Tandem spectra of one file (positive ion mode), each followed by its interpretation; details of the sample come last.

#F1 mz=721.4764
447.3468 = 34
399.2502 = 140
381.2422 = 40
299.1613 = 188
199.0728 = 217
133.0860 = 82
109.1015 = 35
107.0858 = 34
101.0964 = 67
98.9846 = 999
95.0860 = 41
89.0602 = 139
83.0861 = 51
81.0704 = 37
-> Small ions: 101.0964 C6H13O+, 89.0602 C4H9O2+, 83.0861 C6H11+. Formula candidates: C36H70N2O10P+ (100% of fragment height); C39H71NaO8P+ (97% of fragment height). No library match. Retention 5.4 min.

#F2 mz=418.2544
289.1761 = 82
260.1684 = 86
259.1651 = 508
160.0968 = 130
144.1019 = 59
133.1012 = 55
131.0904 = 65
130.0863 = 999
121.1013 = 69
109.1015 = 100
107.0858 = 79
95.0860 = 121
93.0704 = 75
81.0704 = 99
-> Small ions: 160.0968 C7H14NO3+, 144.1019 C7H14NO2+, 130.0863 C6H12NO2+, 109.1015 C8H13+, 107.0858 C8H11+, 95.0860 C7H11+, 93.0704 C7H9+, 81.0704 C6H9+. Formula candidates: C19H36N3O7+ (92% of fragment height). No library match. Retention 5.3 min.

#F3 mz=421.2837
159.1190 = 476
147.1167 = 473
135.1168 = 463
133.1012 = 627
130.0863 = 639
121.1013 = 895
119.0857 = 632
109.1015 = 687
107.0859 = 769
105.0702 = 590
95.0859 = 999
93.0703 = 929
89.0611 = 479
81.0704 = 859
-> Small ions: 147.1167 C11H15+, 135.1168 C10H15+, 130.0863 C6H12NO2+, 119.0857 C9H11+, 109.1015 C8H13+, 107.0859 C8H11+, 105.0702 C8H9+, 95.0859 C7H11+, 93.0703 C7H9+, 81.0704 C6H9+. No confident formula. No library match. Retention 5.2 min.

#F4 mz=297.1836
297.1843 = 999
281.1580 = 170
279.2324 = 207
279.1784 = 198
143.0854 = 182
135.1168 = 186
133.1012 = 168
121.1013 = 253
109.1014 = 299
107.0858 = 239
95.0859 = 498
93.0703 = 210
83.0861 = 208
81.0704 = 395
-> Ion formula probably C20H25O2+. Estimated probability 0.68. Retention 5.1 min.
Ranked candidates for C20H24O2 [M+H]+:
Exemestane, C=C1CC2C(CCC3(C)C(=O)CCC23)C2(C)C=CC(=O)C=C12 21%
none of these 79%
Peak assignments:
81.0704 = C6H9+
83.0861 = C6H11+
93.0703 = C7H9+
95.0859 = C7H11+
107.0858 = C8H11+
109.1014 = C8H13+
135.1168 = C10H15+
143.0854 = C11H11+
297.1843 = precursor

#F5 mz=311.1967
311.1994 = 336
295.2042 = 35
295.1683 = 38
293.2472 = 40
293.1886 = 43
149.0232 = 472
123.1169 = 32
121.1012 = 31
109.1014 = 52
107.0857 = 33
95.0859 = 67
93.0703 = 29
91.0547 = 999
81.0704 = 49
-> Ion formula probably C19H28NaO2+. Another ion of the same compound would help confirm this. Estimated probability 0.72. Retention 5.4 min.
Peak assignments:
81.0704 = C6H9+
91.0547 = C7H7+
95.0859 = C7H11+
109.1014 = C8H13+
293.1886 = C19H26NaO+ loss of H2O
311.1994 = precursor

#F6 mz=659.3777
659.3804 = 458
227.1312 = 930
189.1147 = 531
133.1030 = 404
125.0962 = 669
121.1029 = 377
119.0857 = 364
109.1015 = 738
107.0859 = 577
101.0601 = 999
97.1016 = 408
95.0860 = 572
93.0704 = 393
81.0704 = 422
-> Small ions: 119.0857 C9H11+, 109.1015 C8H13+, 107.0859 C8H11+, 101.0601 C5H9O2+, 97.1016 C7H13+, 95.0860 C7H11+, 93.0704 C7H9+, 81.0704 C6H9+. No confident formula. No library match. Retention 5.1 min.

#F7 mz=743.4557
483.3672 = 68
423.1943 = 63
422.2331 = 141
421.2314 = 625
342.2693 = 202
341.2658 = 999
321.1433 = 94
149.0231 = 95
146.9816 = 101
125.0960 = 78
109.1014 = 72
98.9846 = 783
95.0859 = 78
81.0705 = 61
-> Small ions: 109.1014 C8H13+, 95.0859 C7H11+, 81.0705 C6H9+. No confident formula. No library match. Retention 5.4 min.

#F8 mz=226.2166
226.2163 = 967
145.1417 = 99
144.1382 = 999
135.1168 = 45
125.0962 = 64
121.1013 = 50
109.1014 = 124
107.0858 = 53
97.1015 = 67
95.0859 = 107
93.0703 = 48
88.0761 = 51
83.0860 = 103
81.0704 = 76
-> Ion C14H28NO+, likely [M+H]+ of C14H27NO; structure open. Estimated probability 0.80. Retention 5.1 min.
Ranked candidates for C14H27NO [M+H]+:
N-(cyclopentylmethyl)octanamide, CCCCCCCC(=O)NCC1CCCC1 16%
N-cyclohexyloctanamide, CCCCCCCC(=O)NC1CCCCC1 13%
none of these 71%
Peak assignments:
81.0704 = C6H9+
83.0860 = C6H11+
88.0761 = C4H10NO+
93.0703 = C7H9+
95.0859 = C7H11+
97.1015 = C7H13+
107.0858 = C8H11+
109.1014 = C8H13+
144.1382 = C8H18NO+ loss of C6H10
226.2163 = precursor

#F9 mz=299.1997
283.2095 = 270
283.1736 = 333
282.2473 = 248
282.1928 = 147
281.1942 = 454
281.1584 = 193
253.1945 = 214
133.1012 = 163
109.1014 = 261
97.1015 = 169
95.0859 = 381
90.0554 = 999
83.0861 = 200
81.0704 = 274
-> Losses from the precursor: CH2O2 to 253.1945. Small ions: 109.1014 C8H13+, 97.1015 C7H13+, 95.0859 C7H11+, 90.0554 C3H8NO2+, 83.0861 C6H11+, 81.0704 C6H9+. No confident formula. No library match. Retention 5.4 min.

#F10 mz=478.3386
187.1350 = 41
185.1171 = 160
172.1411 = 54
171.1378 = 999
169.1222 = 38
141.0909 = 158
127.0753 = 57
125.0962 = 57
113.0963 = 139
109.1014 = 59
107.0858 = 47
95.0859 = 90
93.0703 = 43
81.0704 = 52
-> Small ions: 171.1378 C10H19O2+, 141.0909 C8H13O2+, 127.0753 C7H11O2+, 113.0963 C7H13O+, 109.1014 C8H13+, 95.0859 C7H11+, 81.0704 C6H9+. Formula candidates: C24H48NO8+ (96% of fragment height). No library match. Retention 5.4 min.

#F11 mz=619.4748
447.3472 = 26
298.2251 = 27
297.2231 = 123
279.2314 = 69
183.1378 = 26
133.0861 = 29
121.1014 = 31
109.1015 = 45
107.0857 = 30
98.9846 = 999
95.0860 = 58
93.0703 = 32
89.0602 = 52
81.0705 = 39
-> Small ions: 95.0860 C7H11+, 89.0602 C4H9O2+. No confident formula. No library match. Retention 5.5 min.

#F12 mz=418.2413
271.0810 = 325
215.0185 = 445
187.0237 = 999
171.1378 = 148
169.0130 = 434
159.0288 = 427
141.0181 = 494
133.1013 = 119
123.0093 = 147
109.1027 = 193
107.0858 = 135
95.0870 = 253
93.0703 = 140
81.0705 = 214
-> Small ions: 171.1378 C10H19O2+, 159.0288 C6H7O5+, 107.0858 C8H11+, 93.0703 C7H9+, 81.0705 C6H9+. No confident formula. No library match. Retention 5.4 min.

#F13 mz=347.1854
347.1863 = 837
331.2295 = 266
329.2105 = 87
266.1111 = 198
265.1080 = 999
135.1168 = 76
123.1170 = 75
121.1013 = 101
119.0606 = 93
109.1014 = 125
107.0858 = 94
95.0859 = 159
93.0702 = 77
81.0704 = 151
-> Ion formula probably C20H27O5+. Estimated probability 0.57. Retention 5.2 min.
Peak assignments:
81.0704 = C6H9+
93.0702 = C7H9+
95.0859 = C7H11+
107.0858 = C8H11+
109.1014 = C8H13+
123.1170 = C9H15+
135.1168 = C10H15+
265.1080 = C14H17O5+ loss of C6H10
347.1863 = precursor

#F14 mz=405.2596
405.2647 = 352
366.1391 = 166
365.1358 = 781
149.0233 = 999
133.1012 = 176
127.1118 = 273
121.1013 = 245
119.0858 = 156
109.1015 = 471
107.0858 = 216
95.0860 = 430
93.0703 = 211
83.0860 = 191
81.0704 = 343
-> Small ions: 127.1118 C8H15O+, 119.0858 C9H11+, 109.1015 C8H13+, 107.0858 C8H11+, 95.0860 C7H11+, 93.0703 C7H9+, 83.0860 C6H11+, 81.0704 C6H9+. No confident formula. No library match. Retention 5.4 min.

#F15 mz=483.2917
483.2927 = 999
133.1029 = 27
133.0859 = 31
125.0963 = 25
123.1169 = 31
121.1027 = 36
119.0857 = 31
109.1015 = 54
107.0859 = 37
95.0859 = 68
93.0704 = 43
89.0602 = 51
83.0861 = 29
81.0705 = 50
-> Small ions: 123.1169 C9H15+, 119.0857 C9H11+, 109.1015 C8H13+, 107.0859 C8H11+, 95.0859 C7H11+, 93.0704 C7H9+, 89.0602 C4H9O2+, 83.0861 C6H11+, 81.0705 C6H9+. No confident formula. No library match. Retention 5.4 min.

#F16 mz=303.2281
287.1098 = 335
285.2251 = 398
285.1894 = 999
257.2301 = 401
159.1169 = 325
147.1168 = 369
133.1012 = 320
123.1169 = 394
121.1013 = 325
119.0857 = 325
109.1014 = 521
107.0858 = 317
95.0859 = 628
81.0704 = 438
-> Small ions: 123.1169 C9H15+, 109.1014 C8H13+, 107.0858 C8H11+, 95.0859 C7H11+, 81.0704 C6H9+. No confident formula. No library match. Retention 5.3 min.

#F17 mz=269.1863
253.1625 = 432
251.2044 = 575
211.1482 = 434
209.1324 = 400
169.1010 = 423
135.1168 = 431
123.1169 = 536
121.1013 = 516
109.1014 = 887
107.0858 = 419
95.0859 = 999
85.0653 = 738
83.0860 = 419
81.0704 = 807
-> Ion formula probably C14H25N2O3+. The call may need more than this one scan. Estimated probability 0.62. Retention 5.2 min.
Peak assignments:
81.0704 = C6H9+
83.0860 = C6H11+
85.0653 = C5H9O+
95.0859 = C7H11+
107.0858 = C8H11+
109.1014 = C8H13+
123.1169 = C9H15+
135.1168 = C10H15+
169.1010 = C13H13+

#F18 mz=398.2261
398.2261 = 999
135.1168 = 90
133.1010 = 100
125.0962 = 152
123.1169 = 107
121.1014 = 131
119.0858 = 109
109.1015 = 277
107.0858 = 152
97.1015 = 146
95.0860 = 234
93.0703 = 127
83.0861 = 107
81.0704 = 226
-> Small ions: 135.1168 C10H15+, 123.1169 C9H15+, 119.0858 C9H11+, 109.1015 C8H13+, 107.0858 C8H11+, 97.1015 C7H13+, 95.0860 C7H11+, 93.0703 C7H9+, 83.0861 C6H11+, 81.0704 C6H9+. Formula candidates: C23H32N3OS+ (88% of fragment height). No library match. Retention 5.2 min.

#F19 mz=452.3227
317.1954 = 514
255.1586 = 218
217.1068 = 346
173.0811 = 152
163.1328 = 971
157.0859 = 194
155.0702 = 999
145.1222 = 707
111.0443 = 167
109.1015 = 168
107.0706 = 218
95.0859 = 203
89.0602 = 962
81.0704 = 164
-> [M+NH4]+ of C22H42O8; best candidate, uncertain: Bis[2-(2-butoxyethoxy)ethyl] hexandioate, CCCCOCCOCCOC(=O)CCCCC(=O)OCCOCCOCCCC. Estimated probability 0.67. Retention 5.3 min.
Ranked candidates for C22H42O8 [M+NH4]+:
Bis[2-(2-butoxyethoxy)ethyl] hexandioate, CCCCOCCOCCOC(=O)CCCCC(=O)OCCOCCOCCCC 67%
bis[2-(2-butoxyethoxy)ethyl] 2-propylpropanedioate, CCCCOCCOCCOC(=O)C(CCC)C(=O)OCCOCCOCCCC 3%
none of these 30%
Peak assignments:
81.0704 = C6H9+
89.0602 = C4H9O2+
95.0859 = C7H11+
107.0706 = C4H11O3+
109.1015 = C8H13+
111.0443 = C6H7O2+
145.1222 = C8H17O2+
155.0702 = C8H11O3+
157.0859 = C8H13O3+
163.1328 = C8H19O3+
173.0811 = C8H13O4+
217.1068 = C10H17O5+

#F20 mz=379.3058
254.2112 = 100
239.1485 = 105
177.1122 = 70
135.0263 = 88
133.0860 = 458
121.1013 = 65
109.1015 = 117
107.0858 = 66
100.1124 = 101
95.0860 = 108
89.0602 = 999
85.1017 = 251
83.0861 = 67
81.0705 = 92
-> Tentatively 2-[2-[2-[2-(2-decoxyethoxy)ethoxy]ethoxy]ethoxy]ethanol, CCCCCCCCCCOCCOCCOCCOCCOCCO or a related isomer (C20H42O6, [M+H]+). Likely class: Organooxygen compounds. Estimated probability 0.60. Retention 5.3 min.
Ranked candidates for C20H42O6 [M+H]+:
2-[2-[2-[2-(2-decoxyethoxy)ethoxy]ethoxy]ethoxy]ethanol, CCCCCCCCCCOCCOCCOCCOCCOCCO 60%
CCCCCCC(C)CCOCCOCCOCCOCCOCCO 6%
none of these 34%
Peak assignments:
81.0705 = C6H9+
83.0861 = C6H11+
85.1017 = C6H13+
89.0602 = C4H9O2+
95.0860 = C7H11+
107.0858 = C8H11+
109.1015 = C8H13+
177.1122 = C8H17O4+
239.1485 = C10H23O6+

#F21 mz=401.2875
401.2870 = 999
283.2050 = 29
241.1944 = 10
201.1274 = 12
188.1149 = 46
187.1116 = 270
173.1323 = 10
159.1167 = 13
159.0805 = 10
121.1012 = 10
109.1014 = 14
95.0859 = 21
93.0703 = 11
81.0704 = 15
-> Ion formula C20H42NaO6+; adduct and structure open. Another ion of the same compound would help confirm this. Retention 5.2 min.

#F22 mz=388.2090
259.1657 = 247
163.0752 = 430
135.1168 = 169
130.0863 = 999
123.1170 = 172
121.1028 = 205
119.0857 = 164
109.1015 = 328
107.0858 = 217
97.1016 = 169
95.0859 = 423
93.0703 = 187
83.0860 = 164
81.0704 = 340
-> Small ions: 135.1168 C10H15+, 130.0863 C6H12NO2+, 123.1170 C9H15+, 119.0857 C9H11+, 109.1015 C8H13+, 107.0858 C8H11+, 97.1016 C7H13+, 95.0859 C7H11+, 93.0703 C7H9+, 83.0860 C6H11+, 81.0704 C6H9+. No confident formula. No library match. Retention 5.4 min.

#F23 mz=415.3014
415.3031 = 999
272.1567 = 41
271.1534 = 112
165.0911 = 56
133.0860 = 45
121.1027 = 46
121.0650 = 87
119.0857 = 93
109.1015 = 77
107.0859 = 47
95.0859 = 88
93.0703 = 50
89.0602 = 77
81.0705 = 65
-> Ion formula C21H44NaO6+; adduct and structure open. Likely class: Organooxygen compounds. Another ion of the same compound would help confirm this. Estimated probability 0.95. Retention 5.4 min.
Peak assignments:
81.0705 = C6H9+
93.0703 = C7H9+
95.0859 = C7H11+
107.0859 = C8H11+
109.1015 = C8H13+
119.0857 = C9H11+
121.0650 = C8H9O+
165.0911 = C10H13O2+
415.3031 = precursor

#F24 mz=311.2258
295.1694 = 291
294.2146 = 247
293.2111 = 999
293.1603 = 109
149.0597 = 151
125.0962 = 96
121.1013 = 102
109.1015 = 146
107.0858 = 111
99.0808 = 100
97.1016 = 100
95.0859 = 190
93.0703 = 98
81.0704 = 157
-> Small ions: 109.1015 C8H13+, 107.0858 C8H11+, 99.0808 C6H11O+, 97.1016 C7H13+, 95.0859 C7H11+, 93.0703 C7H9+, 81.0704 C6H9+. No confident formula. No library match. Retention 5.2 min.

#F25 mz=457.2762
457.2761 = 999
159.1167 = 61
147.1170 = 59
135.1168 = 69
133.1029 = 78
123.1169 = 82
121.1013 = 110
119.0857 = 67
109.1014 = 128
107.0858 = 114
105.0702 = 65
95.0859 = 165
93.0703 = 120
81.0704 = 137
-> [M+Na]+ of C22H42O8; best candidate, uncertain: Bis[2-(2-butoxyethoxy)ethyl] hexandioate, CCCCOCCOCCOC(=O)CCCCC(=O)OCCOCCOCCCC. Another ion of the same compound would help confirm this. Estimated probability 0.66. Retention 5.3 min.
Peak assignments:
81.0704 = C6H9+
93.0703 = C7H9+
95.0859 = C7H11+
105.0702 = C8H9+
107.0858 = C8H11+
109.1014 = C8H13+
119.0857 = C9H11+
123.1169 = C9H15+
135.1168 = C10H15+
147.1170 = C11H15+
159.1167 = C12H15+
457.2761 = precursor

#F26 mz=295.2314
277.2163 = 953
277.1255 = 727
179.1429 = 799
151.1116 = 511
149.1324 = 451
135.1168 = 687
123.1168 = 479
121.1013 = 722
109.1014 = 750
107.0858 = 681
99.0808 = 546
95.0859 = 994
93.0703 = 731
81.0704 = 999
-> Small ions: 95.0859 C7H11+, 93.0703 C7H9+, 81.0704 C6H9+. No confident formula. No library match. Retention 5.3 min.

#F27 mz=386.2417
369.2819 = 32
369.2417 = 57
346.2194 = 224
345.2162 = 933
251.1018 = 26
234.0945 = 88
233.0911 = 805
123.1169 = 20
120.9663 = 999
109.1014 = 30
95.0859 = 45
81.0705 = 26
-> Ion formula probably C18H38NNaO4P+. Another ion of the same compound would help confirm this. Estimated probability 0.76. Retention 5.4 min.
Peak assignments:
95.0859 = C7H11+
233.0911 = C8H19NaO4P+
345.2162 = C16H35NaO4P+ loss of C2H3N

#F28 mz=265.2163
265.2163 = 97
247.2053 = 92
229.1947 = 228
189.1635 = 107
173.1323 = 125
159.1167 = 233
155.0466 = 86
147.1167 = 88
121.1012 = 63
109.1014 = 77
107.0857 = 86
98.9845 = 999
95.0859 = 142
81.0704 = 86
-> Ion formula C17H29O2+; adduct and structure open. Much of the strong signal is not assigned to this ion. Retention 5.2 min.

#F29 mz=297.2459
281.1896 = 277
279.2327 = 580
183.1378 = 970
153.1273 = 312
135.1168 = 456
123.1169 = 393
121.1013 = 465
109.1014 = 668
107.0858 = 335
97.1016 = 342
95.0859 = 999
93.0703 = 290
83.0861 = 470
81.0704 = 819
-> Small ions: 97.1016 C7H13+, 95.0859 C7H11+, 93.0703 C7H9+, 83.0861 C6H11+, 81.0704 C6H9+. No confident formula. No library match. Retention 5.5 min.

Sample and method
Source given for the study: Bike
MS platform: Q Exactive
Study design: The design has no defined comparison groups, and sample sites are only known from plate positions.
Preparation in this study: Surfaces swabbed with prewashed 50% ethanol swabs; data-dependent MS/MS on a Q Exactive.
Material: swab of bike, helmet or lock surface
Extract: 50% ethanol swab
Setting: bike and helmet surfaces
Title: Wide MS Course Human Habitat Group 1
